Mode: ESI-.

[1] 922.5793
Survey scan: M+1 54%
{92.0967, 11.2}
{92.1029, 22.1}
{115.9242, 5.3}
{141.0155, 100.0} = C4H6NaO4-
{275.0123, 7.2}
{308.3717, 6.7}
What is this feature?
Best ion formula, uncertain: C48H86NNaO12P-. Another ion of the same compound would help confirm this. tR 3.3 min. Energy setting: 32.5.

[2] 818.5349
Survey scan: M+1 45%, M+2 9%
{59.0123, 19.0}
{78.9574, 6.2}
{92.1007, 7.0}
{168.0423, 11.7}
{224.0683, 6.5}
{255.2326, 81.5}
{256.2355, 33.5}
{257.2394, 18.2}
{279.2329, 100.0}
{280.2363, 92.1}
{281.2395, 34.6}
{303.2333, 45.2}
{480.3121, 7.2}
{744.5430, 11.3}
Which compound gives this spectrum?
Best ion formula, uncertain: C46H77NO9P-. Another ion of the same compound would help confirm this. tR 3.3 min. Energy setting: 32.5.

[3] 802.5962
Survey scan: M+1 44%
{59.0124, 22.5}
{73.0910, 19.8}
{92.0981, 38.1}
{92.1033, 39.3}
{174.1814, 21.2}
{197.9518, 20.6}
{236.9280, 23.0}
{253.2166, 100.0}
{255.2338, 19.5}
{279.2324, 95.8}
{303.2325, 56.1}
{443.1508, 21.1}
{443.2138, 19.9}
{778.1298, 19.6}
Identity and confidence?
A weak lead: PE O-38:2, C43H84NO7P, [M+HCOO]-. tR 3.4 min. Energy setting: 32.5.

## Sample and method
Organism or sample type: Homo sapiens
Mass spectrometer: Thermo Q Exactive Orbitrap
Method: lipidomics, negative mode
Extract: MeOH:MeCN:H2O (5:3:2)
Material: cultured CD34+-derived reticulocytes
Data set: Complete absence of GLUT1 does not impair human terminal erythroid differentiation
